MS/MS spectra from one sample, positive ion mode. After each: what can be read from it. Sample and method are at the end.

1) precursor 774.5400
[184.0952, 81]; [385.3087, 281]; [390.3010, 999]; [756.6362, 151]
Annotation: Ion formula probably C45H77NO7P+. A better scan would help confirm this. Observed at 1192 s.
Peaks:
390.3010 C24H40NO3+
385.3087 C26H41O2+

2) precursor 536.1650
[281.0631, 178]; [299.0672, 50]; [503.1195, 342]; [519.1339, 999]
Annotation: Likely siloxane background ion. A better scan would help confirm this. Observed at 1128 s.

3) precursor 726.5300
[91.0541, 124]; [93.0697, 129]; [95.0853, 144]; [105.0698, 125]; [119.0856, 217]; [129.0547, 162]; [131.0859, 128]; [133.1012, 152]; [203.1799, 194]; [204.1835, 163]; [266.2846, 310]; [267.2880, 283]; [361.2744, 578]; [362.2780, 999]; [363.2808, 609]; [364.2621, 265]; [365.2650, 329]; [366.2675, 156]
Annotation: Small ions: 133.1012 C10H13+, 131.0859 C10H11+, 129.0547 C6H9O3+, 119.0856 C9H11+, 105.0698 C8H9+, 95.0853 C7H11+, 93.0697 C7H9+, 91.0541 C7H7+. No formula scored well. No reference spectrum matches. Observed at 1213 s.

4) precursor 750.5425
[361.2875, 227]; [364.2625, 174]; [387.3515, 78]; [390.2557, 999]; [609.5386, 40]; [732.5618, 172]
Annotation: The ion is C43H77NO7P+. Likely class: Glycerophospholipids. A better scan would help confirm this. Observed at 1220 s.
Peaks:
609.5386 C38H74O3P+

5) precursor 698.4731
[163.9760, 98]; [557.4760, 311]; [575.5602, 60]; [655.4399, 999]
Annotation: The ion is C36H70NNaO8P+. A better scan would help confirm this. Some main peaks are unassigned, so the spectrum may be mixed. Observed at 1085 s.

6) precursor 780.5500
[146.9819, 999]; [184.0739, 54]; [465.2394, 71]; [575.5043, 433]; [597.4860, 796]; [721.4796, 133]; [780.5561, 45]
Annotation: Ion C42H80NNaO8P+, likely [M+Na]+ of C42H80NO8P; structure open. Observed at 1145 s.
Peaks:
780.5561 C42H80NNaO8P+ precursor
721.4796 C39H71NaO8P+ loss of C3H9N
465.2394 C23H39NaO6P+
146.9819 C2H5NaO4P+

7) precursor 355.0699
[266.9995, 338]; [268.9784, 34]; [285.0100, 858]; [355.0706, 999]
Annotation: Likely siloxane background ion. Observed at 1228 s.

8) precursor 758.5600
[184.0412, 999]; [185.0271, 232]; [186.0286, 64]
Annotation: Ranked ion formulas (unconfirmed): C42H82NO6P2+ (score 0.31, explains 100%). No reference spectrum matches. Observed at 1077 s.

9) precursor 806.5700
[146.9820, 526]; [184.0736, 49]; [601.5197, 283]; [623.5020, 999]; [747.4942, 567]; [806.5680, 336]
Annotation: Probably PC 36:3, C44H82NO8P, as [M+Na]+. Observed at 1149 s.
Peaks:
806.5680 C44H82NNaO8P+ precursor
747.4942 C41H73NaO8P+ loss of C3H9N
146.9820 C2H5NaO4P+

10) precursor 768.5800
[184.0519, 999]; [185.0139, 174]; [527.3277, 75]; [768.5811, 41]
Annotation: Ion formula probably C44H81NO7P+. What was isolated is the M+2 isotope of that ion. Observed at 1180 s.

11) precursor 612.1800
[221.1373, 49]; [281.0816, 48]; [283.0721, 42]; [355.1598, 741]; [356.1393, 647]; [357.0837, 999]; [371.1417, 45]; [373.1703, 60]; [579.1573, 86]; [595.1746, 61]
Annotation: Likely siloxane background ion. A better scan would help confirm this. Observed at 1226 s.

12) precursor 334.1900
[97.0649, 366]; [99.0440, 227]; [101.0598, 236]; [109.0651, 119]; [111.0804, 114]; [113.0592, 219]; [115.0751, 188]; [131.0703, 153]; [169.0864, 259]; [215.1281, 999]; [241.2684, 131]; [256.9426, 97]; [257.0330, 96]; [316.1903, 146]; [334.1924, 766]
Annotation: Small ions: 131.0703 C6H11O3+, 109.0651 C7H9O+, 101.0598 C5H9O2+, 97.0649 C6H9O+. No formula scored well. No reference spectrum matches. Observed at 1071 s.

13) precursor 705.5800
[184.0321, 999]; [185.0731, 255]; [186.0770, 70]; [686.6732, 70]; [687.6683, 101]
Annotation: Ion formula probably C40H82O7P+. A better scan would help confirm this. Observed at 1091 s.

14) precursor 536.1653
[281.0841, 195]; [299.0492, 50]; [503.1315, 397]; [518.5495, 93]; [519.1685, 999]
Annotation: Likely siloxane background ion. A better scan would help confirm this. Observed at 1119 s.

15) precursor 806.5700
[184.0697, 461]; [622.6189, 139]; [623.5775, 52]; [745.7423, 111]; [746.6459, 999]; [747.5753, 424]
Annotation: Ion formula probably C46H81NO8P+. Observed at 1064 s.

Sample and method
Source: Homo sapiens
Mass spectrometer: LTQ Velos ETD
Material: blood plasma
Method: LC-MS/MS lipidomics, positive mode
Project: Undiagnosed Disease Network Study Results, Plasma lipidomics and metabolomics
